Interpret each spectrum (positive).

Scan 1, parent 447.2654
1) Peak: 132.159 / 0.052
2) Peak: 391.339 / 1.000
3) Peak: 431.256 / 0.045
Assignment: Best ion formula, uncertain: C26H40O4P+. A better scan would help confirm this. Much of the strong signal is not assigned to this ion. Elutes at 43.5 min.

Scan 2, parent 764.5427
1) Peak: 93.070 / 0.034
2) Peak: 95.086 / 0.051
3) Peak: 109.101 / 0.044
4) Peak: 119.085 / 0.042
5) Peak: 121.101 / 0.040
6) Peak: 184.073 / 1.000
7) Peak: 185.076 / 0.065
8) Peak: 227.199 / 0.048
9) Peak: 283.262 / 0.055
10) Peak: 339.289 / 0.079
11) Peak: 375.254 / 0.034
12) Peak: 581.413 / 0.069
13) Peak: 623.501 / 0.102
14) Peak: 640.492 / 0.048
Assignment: Best ion formula, uncertain: C40H79NO10P+. Elutes at 43.7 min.
Peak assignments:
  95.086 = C7H11+
  109.101 = C8H13+
  119.085 = C9H11+
  121.101 = C9H13+
  184.073 = C5H15NO4P+
  227.199 = C14H27O2+
  283.262 = C18H35O2+
  339.289 = C21H39O3+
  623.501 = C34H72O7P+ loss of C6H7NO3
  640.492 = C33H71NO8P+ loss of C7H8O2

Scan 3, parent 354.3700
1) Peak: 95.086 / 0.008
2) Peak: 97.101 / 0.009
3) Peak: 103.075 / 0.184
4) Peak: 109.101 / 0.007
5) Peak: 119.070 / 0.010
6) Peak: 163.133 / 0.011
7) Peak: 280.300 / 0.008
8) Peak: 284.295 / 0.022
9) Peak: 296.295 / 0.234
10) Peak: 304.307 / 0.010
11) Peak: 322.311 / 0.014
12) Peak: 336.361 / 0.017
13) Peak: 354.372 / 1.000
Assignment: Best ion formula, uncertain: C23H48NO+. Elutes at 43.7 min.
Peak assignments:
  284.295 = C18H38NO+ loss of C5H10
  296.295 = C19H38NO+ loss of C4H10
  336.361 = C23H46N+ loss of H2O
  354.372 = precursor

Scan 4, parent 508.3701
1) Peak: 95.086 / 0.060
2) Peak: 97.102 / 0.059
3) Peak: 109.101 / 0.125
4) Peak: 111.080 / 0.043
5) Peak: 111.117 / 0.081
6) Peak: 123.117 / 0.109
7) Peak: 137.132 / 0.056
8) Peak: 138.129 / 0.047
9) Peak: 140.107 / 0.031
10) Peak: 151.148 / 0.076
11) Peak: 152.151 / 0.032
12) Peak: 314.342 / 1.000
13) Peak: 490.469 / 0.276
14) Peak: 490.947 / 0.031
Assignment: Fragments with one fitting formula: 151.148 C11H19+, 137.132 C10H17+, 123.117 C9H15+, 111.117 C8H15+, 109.101 C8H13+, 97.102 C7H13+, 95.086 C7H11+. Elutes at 43.8 min.

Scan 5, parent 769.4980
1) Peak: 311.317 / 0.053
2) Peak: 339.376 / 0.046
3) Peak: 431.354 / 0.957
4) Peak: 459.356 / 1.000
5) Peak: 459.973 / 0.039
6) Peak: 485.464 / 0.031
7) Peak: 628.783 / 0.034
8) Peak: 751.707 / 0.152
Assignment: Best ion formula, uncertain: C40H75NaO10P+. Another ion of the same compound would help confirm this. Elutes at 43.8 min.
Peak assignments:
  431.354 = C28H47O3+

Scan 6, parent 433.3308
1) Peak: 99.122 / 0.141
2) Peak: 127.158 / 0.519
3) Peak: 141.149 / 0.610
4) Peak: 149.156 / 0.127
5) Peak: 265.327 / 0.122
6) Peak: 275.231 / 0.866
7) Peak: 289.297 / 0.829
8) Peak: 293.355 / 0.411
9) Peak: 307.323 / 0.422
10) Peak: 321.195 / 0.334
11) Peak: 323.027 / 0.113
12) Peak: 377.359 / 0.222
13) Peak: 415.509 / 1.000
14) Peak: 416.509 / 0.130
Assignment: Best ion formula, uncertain: C27H45O4+. A better scan would help confirm this. Much of the strong signal is not assigned to this ion. Elutes at 43.9 min.

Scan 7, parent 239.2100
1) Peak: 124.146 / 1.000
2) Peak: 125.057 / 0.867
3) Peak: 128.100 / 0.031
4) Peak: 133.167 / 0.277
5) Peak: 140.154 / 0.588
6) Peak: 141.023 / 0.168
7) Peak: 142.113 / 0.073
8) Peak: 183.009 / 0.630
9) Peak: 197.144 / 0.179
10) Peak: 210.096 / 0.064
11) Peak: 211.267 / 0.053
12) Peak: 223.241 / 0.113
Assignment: Ion formula C14H27N2O+; adduct and structure open. A better scan would help confirm this. Much of the strong signal is not assigned to this ion. Elutes at 43.9 min.

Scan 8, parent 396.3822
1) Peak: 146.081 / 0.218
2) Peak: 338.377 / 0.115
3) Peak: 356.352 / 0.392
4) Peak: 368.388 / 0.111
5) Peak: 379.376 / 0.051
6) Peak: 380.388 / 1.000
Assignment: Best ion formula, uncertain: C25H50NO2+. A better scan would help confirm this. Elutes at 44.0 min.

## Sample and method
Source: Homo sapiens
Instrument: LTQ Orbitrap Velos
Study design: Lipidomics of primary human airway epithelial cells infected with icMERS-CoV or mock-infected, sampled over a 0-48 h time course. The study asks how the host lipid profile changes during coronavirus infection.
This injection: material: primary human airway epithelial cells; method: lipidomics LC-MS/MS positive mode, HSS T3 column, LTQ Orbitrap Velos; treatment: icMERS-CoV infection; time: 36 h
Project: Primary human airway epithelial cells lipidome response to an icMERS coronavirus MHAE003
